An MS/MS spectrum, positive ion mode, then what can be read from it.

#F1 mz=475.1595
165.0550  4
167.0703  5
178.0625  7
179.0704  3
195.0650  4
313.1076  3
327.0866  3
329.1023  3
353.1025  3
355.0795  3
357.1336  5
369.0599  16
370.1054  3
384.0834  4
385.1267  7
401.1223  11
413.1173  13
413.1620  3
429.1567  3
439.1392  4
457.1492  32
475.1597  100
Tentative composition C24H27O10+. CE 27.5.
Annotated peaks: m/z 475.1597 C24H27O10+ precursor; m/z 457.1492 C24H25O9+ (H2O lost); m/z 439.1392 C24H23O8+ (2 H2O lost); m/z 401.1223 C21H21O8+ (C3H6O2 lost); m/z 385.1267 C21H21O7+ (C3H6O3 lost); m/z 384.0834 C20H16O8+•; m/z 357.1336 C20H21O6+; m/z 353.1025 C20H17O6+; m/z 329.1023 C18H17O6+; m/z 327.0866 C18H15O6+; m/z 313.1076 C18H17O5+; m/z 195.0650 C10H11O4+; m/z 179.0704 C10H11O3+; m/z 178.0625 C10H10O3+•; m/z 167.0703 C9H11O3+; m/z 165.0550 C9H9O3+
